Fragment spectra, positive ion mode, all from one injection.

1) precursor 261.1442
102.091: 16 | 130.050: 168 "C5H8NO3+" | 132.102: 1000 "C6H14NO2+" | 133.105: 28 | 169.086: 16 | 170.117: 32 | 198.112: 275 "C10H16NO3+ (loss of CH5NO2)" | 199.115: 16 | 201.123: 30 | 243.134: 25 | 244.118: 299 "C11H18NO5+ (loss of NH3)" | 245.121: 15 | 261.144: 224 "C11H21N2O5+ (precursor)"
Annotation: [M+H]+ of C11H20N2O5; a weak lead is gamma-Glutamylleucine, CC(C)CC(NC(=O)CCC(N)C(=O)O)C(=O)O or something close to it. Likely class: Carboxylic acids and derivatives. Eluted at 1.0 min.
Candidates for C11H20N2O5 [M+H]+, with the chance of each: gamma-Glutamylleucine, CC(C)CC(NC(=O)CCC(N)C(=O)O)C(=O)O (67%) | gamma-Glu-Ile, CCC(C)C(NC(=O)CCC(N)C(=O)O)C(=O)O (9%) | none of these (24%)

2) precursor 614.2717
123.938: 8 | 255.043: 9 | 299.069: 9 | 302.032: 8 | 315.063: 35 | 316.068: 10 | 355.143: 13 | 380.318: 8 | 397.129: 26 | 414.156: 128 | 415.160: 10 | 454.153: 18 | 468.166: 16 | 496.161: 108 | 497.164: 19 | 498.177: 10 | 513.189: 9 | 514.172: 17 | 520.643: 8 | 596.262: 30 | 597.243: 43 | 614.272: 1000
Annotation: Mass differences fit H2O to 596.262. Eluted at 1.2 min.

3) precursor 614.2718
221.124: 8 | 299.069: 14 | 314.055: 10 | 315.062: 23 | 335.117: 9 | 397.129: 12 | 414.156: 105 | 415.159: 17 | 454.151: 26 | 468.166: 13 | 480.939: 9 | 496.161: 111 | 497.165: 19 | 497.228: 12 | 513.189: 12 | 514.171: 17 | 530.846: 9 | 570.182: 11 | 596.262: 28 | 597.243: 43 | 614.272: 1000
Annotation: Mass differences fit H2O to 596.262. Formula candidates: C31H40N3O10+, score 0.21. Eluted at 1.2 min.

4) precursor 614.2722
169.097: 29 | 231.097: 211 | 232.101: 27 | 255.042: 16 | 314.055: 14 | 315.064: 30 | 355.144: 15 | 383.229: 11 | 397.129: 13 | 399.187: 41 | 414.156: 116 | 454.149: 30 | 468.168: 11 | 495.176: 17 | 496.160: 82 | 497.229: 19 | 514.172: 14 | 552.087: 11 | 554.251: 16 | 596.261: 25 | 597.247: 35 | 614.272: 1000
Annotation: Mass differences fit NH3 to 597.247, H2O to 596.261. Formula candidates: C29H37FN7O7+, score 0.84; C32H36N7O6+, score 0.16. The first would be C29H36FN7O7 as [M+H]+. Under C29H37FN7O7+: fragments: 597.247 C29H34FN6O7+, 596.261 C29H35FN7O6+, 554.251 C27H33FN7O5+, 514.172 C24H25FN5O7+, 496.160 C24H23FN5O6+, 495.176 C24H24FN6O5+, 454.149 C17H21FN7O7+, 231.097 C9H15N2O5+, 169.097 C8H13N2O2+. Eluted at 1.3 min.

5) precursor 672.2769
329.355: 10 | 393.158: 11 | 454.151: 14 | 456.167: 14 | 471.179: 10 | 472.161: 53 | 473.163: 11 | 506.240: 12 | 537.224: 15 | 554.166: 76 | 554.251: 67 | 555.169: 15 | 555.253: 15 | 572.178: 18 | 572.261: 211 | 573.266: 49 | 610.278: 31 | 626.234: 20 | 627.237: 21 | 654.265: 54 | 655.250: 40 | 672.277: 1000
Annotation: Mass differences fit NH3 to 655.250, H2O to 654.265. Formula candidates: C33H42N3O12+, score 0.16. Eluted at 1.4 min.

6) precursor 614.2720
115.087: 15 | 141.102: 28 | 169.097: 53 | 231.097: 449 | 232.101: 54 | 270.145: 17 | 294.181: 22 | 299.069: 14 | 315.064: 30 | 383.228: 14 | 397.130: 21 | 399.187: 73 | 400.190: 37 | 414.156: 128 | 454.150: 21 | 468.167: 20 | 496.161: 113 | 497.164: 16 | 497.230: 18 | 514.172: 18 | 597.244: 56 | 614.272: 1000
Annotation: By mass alone: 169.097 C8H13N2O2+, 141.102 C7H13N2O+. Eluted at 1.4 min.

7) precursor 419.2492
100.039: 53 "C4H6NO2+" | 102.091: 37 | 112.039: 12 | 119.118: 20 | 137.107: 18 | 138.091: 15 | 149.023: 16 | 154.086: 68 "C8H12NO2+" | 165.102: 56 "C9H13N2O+" | 201.123: 1000 "C9H17N2O3+" | 202.127: 52 | 219.134: 618 "C9H19N2O4+" | 220.137: 27 | 283.128: 21 | 301.139: 87 "C13H21N2O6+" | 302.143: 11 | 319.234: 23 | 419.250: 152 "C18H35N4O7+ (precursor)"
Annotation: [M+H]+ of C18H34N4O7; a weak lead is bisucaberin B, NCCCCCN(O)C(=O)CCC(=O)NCCCCCN(O)C(=O)CCC(=O)O or something close to it. Likely class: Fatty Acyls. Eluted at 1.5 min.
Candidates for C18H34N4O7 [M+H]+, with the chance of each: bisucaberin B, NCCCCCN(O)C(=O)CCC(=O)NCCCCCN(O)C(=O)CCC(=O)O (40%) | none of these (60%)

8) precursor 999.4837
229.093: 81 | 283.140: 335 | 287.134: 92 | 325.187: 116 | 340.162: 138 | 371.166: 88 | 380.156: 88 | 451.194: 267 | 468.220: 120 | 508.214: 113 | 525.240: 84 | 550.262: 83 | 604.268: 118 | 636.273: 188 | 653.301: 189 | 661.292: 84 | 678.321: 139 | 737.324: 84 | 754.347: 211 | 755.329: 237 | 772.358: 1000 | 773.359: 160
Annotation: Best ion formula, uncertain: C42H72N8NaO18+. Another ion of the same compound would help confirm this. Eluted at 1.5 min.

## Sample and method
Species: Streptomyces sp.
MS platform: Q Exactive
Preparation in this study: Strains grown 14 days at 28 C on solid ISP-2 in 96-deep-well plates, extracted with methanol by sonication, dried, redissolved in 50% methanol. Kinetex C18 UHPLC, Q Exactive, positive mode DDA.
Time: 14 days
Method: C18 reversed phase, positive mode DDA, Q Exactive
Extract: methanol
Material: culture extract
Medium: ISP-2 agar
Title: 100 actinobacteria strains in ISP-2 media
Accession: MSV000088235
